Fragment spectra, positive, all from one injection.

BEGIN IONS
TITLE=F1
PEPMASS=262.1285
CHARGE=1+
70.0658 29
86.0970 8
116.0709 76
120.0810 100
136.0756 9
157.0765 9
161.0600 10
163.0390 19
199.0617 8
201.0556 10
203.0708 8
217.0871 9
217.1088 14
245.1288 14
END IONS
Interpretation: Tentative composition C11H20NO6+. Class: Carboxylic acids and derivatives. Eluted at 8.9 min.
Annotated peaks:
- m/z 70.0658 C4H8N+
- m/z 86.0970 C5H12N+
- m/z 116.0709 C5H10NO2+
- m/z 120.0810 C8H10N+
- m/z 136.0756 C8H10NO+
- m/z 161.0600 C10H9O2+
- m/z 163.0390 C9H7O3+ (C2H13NO3 lost)

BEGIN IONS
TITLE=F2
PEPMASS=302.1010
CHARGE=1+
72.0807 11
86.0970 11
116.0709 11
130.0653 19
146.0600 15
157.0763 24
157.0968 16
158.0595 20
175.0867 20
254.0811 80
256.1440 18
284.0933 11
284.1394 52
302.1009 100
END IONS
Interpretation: Fragments with one fitting formula: 157.0763 C10H9N2+, 146.0600 C9H8NO+, 130.0653 C9H8N+, 116.0709 C5H10NO2+, 86.0970 C5H12N+, 72.0807 C4H10N+. Eluted at 8.9 min.

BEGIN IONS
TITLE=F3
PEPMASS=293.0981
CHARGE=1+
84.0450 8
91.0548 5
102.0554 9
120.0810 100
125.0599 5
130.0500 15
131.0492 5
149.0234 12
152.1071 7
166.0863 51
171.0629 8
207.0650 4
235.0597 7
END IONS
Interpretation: Candidate ion formulas, none certain: C10H17N2O8+ 0.79. The first would be C10H16N2O8 as [M+H]+. Assuming C10H17N2O8+: fragments: 166.0863 C9H12NO2+, 152.1071 C9H14NO+, 149.0234 C8H5O3+, 131.0492 C9H7O+, 130.0500 C5H8NO3+, 125.0599 C7H9O2+, 120.0810 C8H10N+, 102.0554 C4H8NO2+, 91.0548 C7H7+, 84.0450 C4H6NO+. Eluted at 8.9 min.

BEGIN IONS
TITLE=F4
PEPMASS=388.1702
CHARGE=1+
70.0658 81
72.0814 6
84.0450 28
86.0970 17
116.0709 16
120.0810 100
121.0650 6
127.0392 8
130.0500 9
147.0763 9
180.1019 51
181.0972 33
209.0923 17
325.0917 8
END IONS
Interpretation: Tentative composition C16H26N3O8+. This scan alone may not settle the call. Eluted at 9.0 min.
Annotated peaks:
- m/z 70.0658 C4H8N+
- m/z 72.0814 C4H10N+
- m/z 84.0450 C4H6NO+
- m/z 86.0970 C5H12N+
- m/z 116.0709 C5H10NO2+
- m/z 120.0810 C8H10N+
- m/z 121.0650 C8H9O+
- m/z 127.0392 C6H7O3+
- m/z 130.0500 C5H8NO3+
- m/z 147.0763 C5H11N2O3+
- m/z 180.1019 C10H14NO2+
- m/z 181.0972 C9H13N2O2+
- m/z 209.0923 C10H13N2O3+

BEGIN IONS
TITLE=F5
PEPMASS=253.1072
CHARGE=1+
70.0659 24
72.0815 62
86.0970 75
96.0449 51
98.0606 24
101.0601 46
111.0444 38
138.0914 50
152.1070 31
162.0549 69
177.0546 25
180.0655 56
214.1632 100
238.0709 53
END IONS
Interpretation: Fragments with one fitting formula: 111.0444 C6H7O2+, 101.0601 C5H9O2+, 98.0606 C5H8NO+, 96.0449 C5H6NO+, 86.0970 C5H12N+, 72.0815 C4H10N+, 70.0659 C4H8N+. Eluted at 9.0 min.

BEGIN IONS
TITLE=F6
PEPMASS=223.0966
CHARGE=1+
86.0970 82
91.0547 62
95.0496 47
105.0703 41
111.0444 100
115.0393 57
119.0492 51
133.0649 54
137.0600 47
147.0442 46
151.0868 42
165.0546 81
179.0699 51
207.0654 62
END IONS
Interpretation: Losses from the precursor: C5H8O4 to 91.0547. Fragments with one fitting formula: 151.0868 C8H11N2O+, 115.0393 C5H7O3+, 111.0444 C6H7O2+, 105.0703 C8H9+, 95.0496 C6H7O+, 91.0547 C7H7+, 86.0970 C5H12N+. Eluted at 9.0 min.

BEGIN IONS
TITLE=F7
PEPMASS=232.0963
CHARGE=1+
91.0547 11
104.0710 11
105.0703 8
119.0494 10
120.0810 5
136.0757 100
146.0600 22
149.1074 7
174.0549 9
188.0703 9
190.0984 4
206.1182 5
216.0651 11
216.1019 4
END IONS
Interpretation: Tentative composition C13H14NO3+. Eluted at 9.0 min.
Annotated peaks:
- m/z 91.0547 C7H7+
- m/z 105.0703 C8H9+
- m/z 119.0494 C8H7O+
- m/z 120.0810 C8H10N+
- m/z 136.0757 C8H10NO+ (C5H4O2 lost)
- m/z 146.0600 C9H8NO+ (C4H6O2 lost)
- m/z 174.0549 C10H8NO2+ (C3H6O lost)
- m/z 188.0703 C11H10NO2+ (C2H4O lost)
- m/z 216.0651 C12H10NO3+ (CH4 lost)

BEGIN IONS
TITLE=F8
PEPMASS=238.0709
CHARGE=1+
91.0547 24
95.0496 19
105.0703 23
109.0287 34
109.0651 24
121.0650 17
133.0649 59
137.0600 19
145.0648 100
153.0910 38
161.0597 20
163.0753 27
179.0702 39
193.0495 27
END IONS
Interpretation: C11H12NO5+; most likely C11H11NO5 as [M+H]+. No structure assigned. Eluted at 9.1 min.
Annotated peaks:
- m/z 91.0547 C7H7+
- m/z 95.0496 C6H7O+
- m/z 105.0703 C8H9+
- m/z 109.0287 C6H5O2+
- m/z 109.0651 C7H9O+
- m/z 121.0650 C8H9O+
- m/z 133.0649 C9H9O+
- m/z 137.0600 C8H9O2+
- m/z 145.0648 C10H9O+ (CH3NO4 lost)
- m/z 161.0597 C10H9O2+ (CH3NO3 lost)
- m/z 163.0753 C10H11O2+ (CHNO3 lost)
- m/z 179.0702 C10H11O3+ (CHNO2 lost)
- m/z 193.0495 C10H9O4+ (CH3NO lost)

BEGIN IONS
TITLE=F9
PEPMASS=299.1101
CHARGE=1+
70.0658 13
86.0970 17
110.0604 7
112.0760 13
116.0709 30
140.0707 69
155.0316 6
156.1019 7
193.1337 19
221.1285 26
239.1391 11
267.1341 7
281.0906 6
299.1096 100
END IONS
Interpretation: Fragments with one fitting formula: 156.1019 C8H14NO2+, 140.0707 C7H10NO2+, 116.0709 C5H10NO2+, 112.0760 C6H10NO+, 110.0604 C6H8NO+, 86.0970 C5H12N+, 70.0658 C4H8N+. Eluted at 9.1 min.

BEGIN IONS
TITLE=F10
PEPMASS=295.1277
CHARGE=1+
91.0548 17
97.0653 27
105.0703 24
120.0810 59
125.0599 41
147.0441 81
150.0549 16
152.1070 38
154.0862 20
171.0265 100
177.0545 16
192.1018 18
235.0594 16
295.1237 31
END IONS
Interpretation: Fragments with one fitting formula: 152.1070 C9H14NO+, 150.0549 C8H8NO2+, 125.0599 C7H9O2+, 120.0810 C8H10N+, 105.0703 C8H9+, 97.0653 C6H9O+, 91.0548 C7H7+. Eluted at 9.2 min.

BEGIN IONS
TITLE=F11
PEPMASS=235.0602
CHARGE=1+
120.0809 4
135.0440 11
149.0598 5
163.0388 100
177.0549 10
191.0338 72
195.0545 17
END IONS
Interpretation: C12H11O5+; most likely C12H10O5 as [M+H]+. No structure assigned. Eluted at 9.2 min.
Annotated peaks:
- m/z 135.0440 C8H7O2+
- m/z 149.0598 C9H9O2+ (C3H2O3 lost)
- m/z 163.0388 C9H7O3+ (C3H4O2 lost)
- m/z 177.0549 C10H9O3+ (C2H2O2 lost)
- m/z 191.0338 C10H7O4+ (C2H4O lost)

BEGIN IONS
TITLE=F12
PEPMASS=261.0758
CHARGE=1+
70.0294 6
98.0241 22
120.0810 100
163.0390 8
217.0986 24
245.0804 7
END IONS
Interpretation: Fragments with one fitting formula: 98.0241 C4H4NO2+, 70.0294 C3H4NO+. Eluted at 9.2 min.

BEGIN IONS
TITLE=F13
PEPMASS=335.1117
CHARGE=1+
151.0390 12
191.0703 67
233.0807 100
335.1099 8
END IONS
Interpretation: Candidate ion formulas, none certain: C17H19O7+ 0.58; C11H20N4O6P+ 0.14. The first would be C17H18O7 as [M+H]+. Assuming C17H19O7+: peaks explained: 233.0807 C13H13O4+, 191.0703 C11H11O3+, 151.0390 C8H7O3+. Eluted at 9.2 min.

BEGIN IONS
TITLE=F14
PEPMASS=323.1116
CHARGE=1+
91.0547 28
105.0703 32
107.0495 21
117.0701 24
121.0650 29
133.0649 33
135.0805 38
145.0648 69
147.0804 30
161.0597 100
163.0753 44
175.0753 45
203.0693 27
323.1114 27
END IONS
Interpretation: Losses from the precursor: C6H10O5 to 161.0597, C6H8O6 to 147.0804. Fragments with one fitting formula: 147.0804 C10H11O+, 135.0805 C9H11O+, 121.0650 C8H9O+, 117.0701 C9H9+, 107.0495 C7H7O+, 105.0703 C8H9+, 91.0547 C7H7+. Candidate ion formulas, none certain: C10H20N4O6P+ 0.10. Eluted at 9.2 min.

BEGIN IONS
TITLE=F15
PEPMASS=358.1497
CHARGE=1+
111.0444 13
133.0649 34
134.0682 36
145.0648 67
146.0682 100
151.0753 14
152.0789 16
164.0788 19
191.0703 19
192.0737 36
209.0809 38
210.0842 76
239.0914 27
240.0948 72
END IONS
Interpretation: Fragments with one fitting formula: 111.0444 C6H7O2+. Eluted at 9.3 min.

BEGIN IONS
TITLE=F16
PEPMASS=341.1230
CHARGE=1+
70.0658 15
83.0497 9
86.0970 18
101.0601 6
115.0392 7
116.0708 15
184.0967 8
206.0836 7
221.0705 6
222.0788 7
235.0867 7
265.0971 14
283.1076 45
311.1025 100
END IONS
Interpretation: Fragments with one fitting formula: 116.0708 C5H10NO2+, 115.0392 C5H7O3+, 101.0601 C5H9O2+, 86.0970 C5H12N+, 83.0497 C5H7O+, 70.0658 C4H8N+. Eluted at 9.3 min.

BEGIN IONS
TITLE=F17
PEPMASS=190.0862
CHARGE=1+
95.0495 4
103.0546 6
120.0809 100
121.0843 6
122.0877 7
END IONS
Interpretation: The ion is C11H12NO2+. Eluted at 9.3 min.
Annotated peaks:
- m/z 95.0495 C6H7O+ (C5H5NO lost)
- m/z 103.0546 C8H7+ (C3H5NO2 lost)
- m/z 120.0809 C8H10N+ (C3H2O2 lost)
Chance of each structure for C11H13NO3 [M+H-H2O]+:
- N-acetylphenylalanine, CC(=O)NC(Cc1ccccc1)C(=O)O, p=30%
- something else, p=70%

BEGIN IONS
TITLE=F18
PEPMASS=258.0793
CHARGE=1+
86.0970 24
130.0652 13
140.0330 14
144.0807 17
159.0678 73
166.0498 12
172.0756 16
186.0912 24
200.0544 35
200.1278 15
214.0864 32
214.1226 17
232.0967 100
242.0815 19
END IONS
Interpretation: Tentative composition C11H16NO4S+. Another ion of the same compound would help confirm this. Eluted at 9.3 min.

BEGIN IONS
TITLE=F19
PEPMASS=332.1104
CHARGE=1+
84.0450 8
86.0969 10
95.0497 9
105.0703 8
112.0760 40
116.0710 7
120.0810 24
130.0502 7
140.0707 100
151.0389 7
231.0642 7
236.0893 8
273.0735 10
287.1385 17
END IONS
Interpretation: Tentative composition C15H19NNaO6+. Eluted at 9.3 min.
Annotated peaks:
- m/z 84.0450 C4H6NO+
- m/z 86.0969 C5H12N+
- m/z 95.0497 C6H7O+
- m/z 105.0703 C8H9+
- m/z 112.0760 C6H10NO+
- m/z 116.0710 C5H10NO2+
- m/z 120.0810 C8H10N+
- m/z 130.0502 C5H8NO3+
- m/z 140.0707 C7H10NO2+
- m/z 151.0389 C8H7O3+
- m/z 231.0642 C11H12NaO4+
- m/z 236.0893 C10H15NNaO4+ (C5H4O2 lost)
- m/z 273.0735 C13H14NaO5+ (C2H5NO lost)

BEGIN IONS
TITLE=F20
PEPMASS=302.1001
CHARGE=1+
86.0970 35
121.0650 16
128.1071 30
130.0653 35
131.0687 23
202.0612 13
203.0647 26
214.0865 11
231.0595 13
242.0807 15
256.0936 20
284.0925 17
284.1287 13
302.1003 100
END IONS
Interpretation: Losses from the precursor: C2H4O2 to 242.0807. Candidate ion formulas, none certain: C9H21NO8P+ 0.56; C12H20N3O2S2+ 0.23; C14H15F3NO3+ 0.10. The first would be C9H20NO8P as [M+H]+. Assuming C9H21NO8P+: fragments: 130.0653 C9H8N+, 128.1071 C7H14NO+, 121.0650 C8H9O+, 86.0970 C5H12N+. Eluted at 9.3 min.

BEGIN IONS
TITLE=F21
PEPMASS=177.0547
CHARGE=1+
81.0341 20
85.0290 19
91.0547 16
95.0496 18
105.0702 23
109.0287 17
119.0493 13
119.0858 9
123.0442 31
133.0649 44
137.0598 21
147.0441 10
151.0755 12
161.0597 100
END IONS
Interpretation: The ion is C10H9O3+. Eluted at 9.4 min.
Annotated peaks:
- m/z 81.0341 C5H5O+ (C5H4O2 lost)
- m/z 85.0290 C4H5O2+ (C6H4O lost)
- m/z 91.0547 C7H7+ (C3H2O3 lost)
- m/z 95.0496 C6H7O+ (C4H2O2 lost)
- m/z 105.0702 C8H9+ (C2O3 lost)
- m/z 109.0287 C6H5O2+ (C4H4O lost)
- m/z 119.0493 C8H7O+ (C2H2O2 lost)
- m/z 123.0442 C7H7O2+ (C3H2O lost)
- m/z 133.0649 C9H9O+ (CO2 lost)
- m/z 147.0441 C9H7O2+ (CH2O lost)

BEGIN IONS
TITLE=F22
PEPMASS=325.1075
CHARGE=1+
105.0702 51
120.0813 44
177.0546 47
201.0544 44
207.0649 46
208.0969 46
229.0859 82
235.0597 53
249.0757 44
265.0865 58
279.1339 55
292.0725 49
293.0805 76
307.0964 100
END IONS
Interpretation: Losses from the precursor: C2H4O2 to 265.0865. Fragments with one fitting formula: 120.0813 C8H10N+, 105.0702 C8H9+. Eluted at 9.4 min.

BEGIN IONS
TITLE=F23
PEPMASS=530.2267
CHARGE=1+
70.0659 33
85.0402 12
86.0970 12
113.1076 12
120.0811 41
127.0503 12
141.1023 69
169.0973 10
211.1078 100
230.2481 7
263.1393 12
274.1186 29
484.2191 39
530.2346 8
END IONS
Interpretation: Fragments with one fitting formula: 169.0973 C8H13N2O2+, 141.1023 C7H13N2O+, 127.0503 C5H7N2O2+, 120.0811 C8H10N+, 113.1076 C6H13N2+, 86.0970 C5H12N+, 85.0402 C3H5N2O+, 70.0659 C4H8N+. Candidate ion formulas, none certain: C30H32N3O6+ 0.11. Eluted at 9.4 min.

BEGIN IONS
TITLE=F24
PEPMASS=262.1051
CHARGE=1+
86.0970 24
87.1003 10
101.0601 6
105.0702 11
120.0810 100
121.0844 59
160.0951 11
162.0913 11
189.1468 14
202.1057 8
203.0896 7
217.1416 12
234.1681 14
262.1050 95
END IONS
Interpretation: C12H17NNaO4+; most likely C12H17NO4 as [M+Na]+. No structure assigned. Eluted at 9.4 min.
Annotated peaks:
- m/z 86.0970 C5H12N+
- m/z 101.0601 C5H9O2+
- m/z 105.0702 C8H9+
- m/z 120.0810 C8H10N+
- m/z 162.0913 C10H12NO+
- m/z 262.1050 C12H17NNaO4+ precursor

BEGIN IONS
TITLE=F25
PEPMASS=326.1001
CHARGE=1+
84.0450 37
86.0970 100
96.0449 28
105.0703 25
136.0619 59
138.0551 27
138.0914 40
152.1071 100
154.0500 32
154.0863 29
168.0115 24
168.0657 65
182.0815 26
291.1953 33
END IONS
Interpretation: Candidate ion formulas, none certain: C11H21NO8P+ 0.62; C16H17NNaO5+ 0.10. The first would be C11H20NO8P as [M+H]+. Assuming C11H21NO8P+: peaks explained: 182.0815 C9H12NO3+, 168.0657 C8H10NO3+, 154.0863 C8H12NO2+, 154.0500 C7H8NO3+, 152.1071 C9H14NO+, 138.0914 C8H12NO+, 138.0551 C7H8NO2+, 105.0703 C8H9+, 96.0449 C5H6NO+, 86.0970 C5H12N+, 84.0450 C4H6NO+. Eluted at 9.5 min.

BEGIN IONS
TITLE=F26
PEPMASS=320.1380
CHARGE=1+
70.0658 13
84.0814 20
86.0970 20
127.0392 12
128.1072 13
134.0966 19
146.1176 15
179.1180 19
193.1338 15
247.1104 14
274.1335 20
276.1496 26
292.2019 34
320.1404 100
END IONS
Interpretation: Losses from the precursor: CO2 to 276.1496, CH2O2 to 274.1335. Fragments with one fitting formula: 146.1176 C7H16NO2+, 134.0966 C9H12N+, 128.1072 C7H14NO+, 127.0392 C6H7O3+, 86.0970 C5H12N+, 84.0814 C5H10N+, 70.0658 C4H8N+. Eluted at 9.5 min.

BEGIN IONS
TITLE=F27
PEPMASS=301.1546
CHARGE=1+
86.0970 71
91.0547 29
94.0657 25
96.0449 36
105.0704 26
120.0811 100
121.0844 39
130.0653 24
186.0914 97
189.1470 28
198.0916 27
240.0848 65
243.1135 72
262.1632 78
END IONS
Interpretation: Tentative composition C17H21N2O3+. Eluted at 9.5 min.
Annotated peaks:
- m/z 86.0970 C5H12N+
- m/z 91.0547 C7H7+
- m/z 94.0657 C6H8N+
- m/z 96.0449 C5H6NO+
- m/z 105.0704 C8H9+
- m/z 120.0811 C8H10N+
- m/z 130.0653 C9H8N+
- m/z 186.0914 C12H12NO+
- m/z 198.0916 C13H12NO+
- m/z 243.1135 C14H15N2O2+ (C3H6O lost)

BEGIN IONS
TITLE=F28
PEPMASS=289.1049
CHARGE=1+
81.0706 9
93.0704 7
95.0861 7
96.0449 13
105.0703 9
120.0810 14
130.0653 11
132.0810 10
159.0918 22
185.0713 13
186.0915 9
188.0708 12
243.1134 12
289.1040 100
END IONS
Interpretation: Fragments with one fitting formula: 159.0918 C10H11N2+, 132.0810 C9H10N+, 130.0653 C9H8N+, 120.0810 C8H10N+, 105.0703 C8H9+, 96.0449 C5H6NO+, 95.0861 C7H11+, 93.0704 C7H9+, 81.0706 C6H9+. Eluted at 9.5 min.

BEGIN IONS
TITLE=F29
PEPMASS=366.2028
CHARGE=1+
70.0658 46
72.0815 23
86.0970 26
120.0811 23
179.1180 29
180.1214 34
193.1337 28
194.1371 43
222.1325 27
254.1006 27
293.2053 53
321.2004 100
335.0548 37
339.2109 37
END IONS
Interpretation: Fragments with one fitting formula: 120.0811 C8H10N+, 86.0970 C5H12N+, 72.0815 C4H10N+, 70.0658 C4H8N+. Eluted at 9.5 min.

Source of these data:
Organism listed for the study: Streptomyces
Mass spectrometer: Q Exactive
This injection: extract: methanol; genotype: wild type
Study: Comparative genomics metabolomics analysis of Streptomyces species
